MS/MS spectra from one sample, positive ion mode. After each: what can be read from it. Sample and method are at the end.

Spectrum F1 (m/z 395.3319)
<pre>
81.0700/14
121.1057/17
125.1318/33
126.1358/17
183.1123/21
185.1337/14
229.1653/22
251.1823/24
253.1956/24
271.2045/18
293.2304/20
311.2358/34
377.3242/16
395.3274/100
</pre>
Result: Ion formula probably C28H43O+. Retention 7.4 min.

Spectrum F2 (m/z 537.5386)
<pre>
271.2734/5 <C16H35N2O+>
281.2973/37
282.2806/100 <C18H36NO+>
283.2850/20
284.2100/3
299.3056/95 <C18H39N2O+>
300.3133/13
537.5367/55 <precursor>
</pre>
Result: Tentatively N-[2-(hexadecanoylamino)ethyl]hexadecanamide, CCCCCCCCCCCCCCCC(=O)NCCNC(=O)CCCCCCCCCCCCCCC or a related isomer (C34H68N2O2, [M+H]+). Likely class: Fatty Acyls. Confidence 0.65. Retention 7.5 min.
Structure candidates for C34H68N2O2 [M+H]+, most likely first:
N-[2-(hexadecanoylamino)ethyl]hexadecanamide, CCCCCCCCCCCCCCCC(=O)NCCNC(=O)CCCCCCCCCCCCCCC 65%
not listed 35%

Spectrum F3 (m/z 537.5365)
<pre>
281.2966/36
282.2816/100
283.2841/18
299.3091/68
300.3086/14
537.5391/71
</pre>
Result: Ion formula C34H69N2O2+; adduct and structure open. A better scan would help confirm this. Retention 7.5 min.

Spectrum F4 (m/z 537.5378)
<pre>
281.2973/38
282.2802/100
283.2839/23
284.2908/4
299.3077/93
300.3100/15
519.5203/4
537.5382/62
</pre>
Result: Ion formula C34H69N2O2+; adduct and structure open. A better scan would help confirm this. Retention 7.5 min.

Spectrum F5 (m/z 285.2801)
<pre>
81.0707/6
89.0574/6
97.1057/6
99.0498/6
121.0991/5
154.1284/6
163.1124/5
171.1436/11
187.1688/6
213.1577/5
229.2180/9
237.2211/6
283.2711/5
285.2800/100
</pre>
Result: Ion formula C18H37O2+; adduct and structure open. A better scan would help confirm this. Retention 7.6 min.

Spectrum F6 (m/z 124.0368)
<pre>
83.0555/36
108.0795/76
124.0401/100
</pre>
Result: Ion formula probably C4H7NNaO2+. A better scan would help confirm this. Retention 7.6 min.

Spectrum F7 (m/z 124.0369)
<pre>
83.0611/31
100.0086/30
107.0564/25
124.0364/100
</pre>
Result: Ion formula probably C4H7NNaO2+. A better scan would help confirm this. Retention 7.6 min.

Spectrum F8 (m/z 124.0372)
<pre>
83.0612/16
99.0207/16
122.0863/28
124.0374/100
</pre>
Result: Ion formula probably C4H7NNaO2+. A better scan would help confirm this. Retention 7.7 min.

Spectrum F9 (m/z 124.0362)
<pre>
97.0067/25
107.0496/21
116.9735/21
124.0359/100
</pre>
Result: Ion formula probably C4H7NNaO2+. A better scan would help confirm this. Retention 7.7 min.

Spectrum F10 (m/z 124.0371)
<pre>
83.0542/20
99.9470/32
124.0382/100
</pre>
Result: Ion formula probably C4H7NNaO2+. A better scan would help confirm this. Retention 7.7 min.

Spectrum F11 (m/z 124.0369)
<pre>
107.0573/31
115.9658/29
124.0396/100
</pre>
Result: Ion formula probably C4H7NNaO2+. A better scan would help confirm this. Retention 7.7 min.

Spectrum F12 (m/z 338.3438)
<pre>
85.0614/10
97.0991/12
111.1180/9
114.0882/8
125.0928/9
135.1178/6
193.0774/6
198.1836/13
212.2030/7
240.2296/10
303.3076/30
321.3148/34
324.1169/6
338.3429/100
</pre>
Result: Ion formula probably C22H44NO+. A better scan would help confirm this. Retention 7.8 min.

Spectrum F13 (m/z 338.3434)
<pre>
81.0700/6 <C6H9+>
95.0861/4 <C7H11+>
97.1022/6 <C7H13+>
100.0749/6 <C5H10NO+>
107.0876/8
111.0780/5
123.1165/5 <C9H15+>
156.1411/5
167.1437/5 <C11H19O+>
177.1642/4 <C13H21+>
303.3048/10 <C22H39+ (H2O + NH3 lost)>
321.3165/18 <C22H41O+ (NH3 lost)>
322.3198/7
338.3438/100 <precursor>
</pre>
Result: Likely the lipid FA 22:1 amide (C22H43NO, [M+H]+). Confidence 0.88. Retention 7.8 min.

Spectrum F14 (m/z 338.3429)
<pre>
83.0853/5 <C6H11+>
95.0831/3
97.1019/4 <C7H13+>
109.1009/4 <C8H13+>
111.0818/5
123.1153/5
135.1144/5
156.1417/3
240.2371/5
254.2510/3
303.3018/7
321.3145/26 <C22H41O+ (NH3 lost)>
322.3215/9
338.3416/100 <precursor>
</pre>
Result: Likely the lipid FA 22:1 amide (C22H43NO, [M+H]+). Confidence 0.88. Retention 7.8 min.

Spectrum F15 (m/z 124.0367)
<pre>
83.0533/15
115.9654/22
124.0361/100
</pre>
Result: Ion formula probably C4H7NNaO2+. A better scan would help confirm this. Retention 7.9 min.

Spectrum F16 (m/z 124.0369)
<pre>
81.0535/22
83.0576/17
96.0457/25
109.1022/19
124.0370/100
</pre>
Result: Ion formula probably C4H7NNaO2+. A better scan would help confirm this. Retention 7.9 min.

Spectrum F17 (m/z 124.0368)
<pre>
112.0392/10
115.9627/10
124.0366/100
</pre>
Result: Ion formula probably C4H7NNaO2+. A better scan would help confirm this. Retention 8.0 min.

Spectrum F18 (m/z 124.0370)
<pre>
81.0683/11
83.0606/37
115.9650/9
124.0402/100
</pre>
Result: Ion formula probably C4H7NNaO2+. A better scan would help confirm this. Retention 8.0 min.

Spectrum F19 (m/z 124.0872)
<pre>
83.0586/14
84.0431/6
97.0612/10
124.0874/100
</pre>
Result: Ion formula C6H10N3+; adduct and structure open. A better scan would help confirm this. Retention 8.2 min.

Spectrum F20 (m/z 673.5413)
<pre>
197.1409/9
245.1597/8
279.2354/9
309.2592/7 <C23H33+>
310.2726/8
337.2569/11 <C17H37O6+>
355.2641/100 <C24H35O2+>
356.2688/38
357.2804/17 <C24H37O2+>
358.2855/7
373.2741/34 <C24H37O3+>
374.2779/8
637.5242/13
638.5250/8
</pre>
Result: Tentatively CCCCCCCCC=CCCCCCCCC(=O)OC1CCC2(C)C(C1)CC(O)C1C2CC(O)C2(C)C(C(C)CCC(=O)O)CCC12 or a related isomer (C42H72O6, [M+H]+). Likely class: Steroids and steroid derivatives. Confidence 0.58. Retention 8.2 min.

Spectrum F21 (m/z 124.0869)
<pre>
83.0602/6 <C4H7N2+ (C2H3N lost)>
108.0787/3
124.0870/100 <precursor>
</pre>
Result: Ion formula C6H10N3+; adduct and structure open. A better scan would help confirm this. Confidence 0.98. Retention 8.4 min.

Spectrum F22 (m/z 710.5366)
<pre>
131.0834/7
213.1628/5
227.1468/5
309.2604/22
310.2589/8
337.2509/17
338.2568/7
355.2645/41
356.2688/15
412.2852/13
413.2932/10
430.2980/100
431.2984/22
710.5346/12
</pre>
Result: Ion formula C44H72NO6+; adduct and structure open. A better scan would help confirm this. Retention 8.4 min.

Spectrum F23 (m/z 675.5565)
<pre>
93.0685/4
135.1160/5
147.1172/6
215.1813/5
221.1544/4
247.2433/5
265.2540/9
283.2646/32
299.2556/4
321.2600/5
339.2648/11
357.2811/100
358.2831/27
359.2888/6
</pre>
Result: Small ions: 147.1172 C11H15+, 135.1160 C10H15+. No confident formula. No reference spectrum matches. Retention 8.5 min.

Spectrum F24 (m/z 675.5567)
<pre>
109.1012/4
147.1157/4 <C11H15+>
161.1328/4
261.1842/4
265.2527/4 <C18H33O+>
283.2623/18 <C18H35O2+>
284.2688/3
339.2695/8 <C24H35O+>
357.2799/100 <C24H37O2+>
358.2824/18
375.2901/6 <C24H39O3+>
</pre>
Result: C42H75O6+; most likely C42H74O6 as [M+H]+. No structure assigned. Likely class: Steroids and steroid derivatives. Confidence 0.88. Retention 8.5 min.
Structure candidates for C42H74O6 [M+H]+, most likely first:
CCCCCCC(O)CCCCCCCCCCC(=O)OC1CCC2(C)C(CCC3C2CC(O)C2(C)C(C(C)CCC(=O)O)CCC32)C1 (in silico) 8%
CCCCCCC(O)CCCCCCCCCCC(=O)OC1CCC2(C)C(C1)CC(O)C1C2CCC2(C)C(C(C)CCC(=O)O)CCC12 (in silico) 6%
not listed 86%

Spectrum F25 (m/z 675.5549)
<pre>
147.1166/4
161.1318/4
215.1791/3
265.2495/5
275.2048/3
283.2622/24 <C18H35O2+>
284.2669/5
339.2684/12 <C24H35O+>
340.2761/4
357.2792/100 <C24H37O2+>
358.2812/22
359.2853/5
375.2939/4
</pre>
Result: C42H75O6+; most likely C42H74O6 as [M+H]+. No structure assigned. Likely class: Steroids and steroid derivatives. Confidence 0.88. Retention 8.5 min.
Structure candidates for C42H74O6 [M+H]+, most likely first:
CCCCCCC(O)CCCCCCCCCCC(=O)OC1CCC2(C)C(CCC3C2CC(O)C2(C)C(C(C)CCC(=O)O)CCC32)C1 (in silico) 8%
CCCCCCC(O)CCCCCCCCCCC(=O)OC1CCC2(C)C(C1)CC(O)C1C2CCC2(C)C(C(C)CCC(=O)O)CCC12 (in silico) 6%
not listed 86%

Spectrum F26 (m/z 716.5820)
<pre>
76.0383/4
149.1317/5 <C11H17+>
175.1465/4
187.1458/5
283.2290/3
283.2621/10 <C18H35O2+>
323.2745/6 <C24H35+>
341.2852/15 <C24H37O+>
416.3180/100 <C26H42NO3+>
417.3189/32
418.3136/5 <C22H44NO6+>
</pre>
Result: C44H78NO6+; most likely C44H77NO6 as [M+H]+. No structure assigned. Likely class: Steroids and steroid derivatives. Confidence 0.86. Retention 8.5 min.
Structure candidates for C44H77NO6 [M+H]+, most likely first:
CCCCCCC(O)CCCCCCCCCCC(=O)OC1CCC2(C)C(CCC3C2CCC2(C)C(C(C)CCC(=O)NCC(=O)O)CCC32)C1 (in silico) 17%
not listed 83%

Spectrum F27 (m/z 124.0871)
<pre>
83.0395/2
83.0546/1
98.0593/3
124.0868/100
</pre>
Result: Ion formula probably C6H10N3+. Retention 8.6 min.

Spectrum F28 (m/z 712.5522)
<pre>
76.0342/5
119.0845/5 <C9H11+>
158.0848/5
175.1452/4
189.1632/4 <C14H21+>
191.1423/4 <C13H19O+>
211.1447/4
244.1793/4
321.2603/7
339.2722/12
341.2776/4
414.3026/100 <C26H40NO3+>
415.3004/41
416.3099/8
</pre>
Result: Ion formula probably C44H74NO6+. A better scan would help confirm this. Confidence 0.79. Retention 8.8 min.

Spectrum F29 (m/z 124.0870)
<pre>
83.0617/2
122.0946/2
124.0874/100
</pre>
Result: Ion formula C6H10N3+; adduct and structure open. A better scan would help confirm this. Retention 8.8 min.
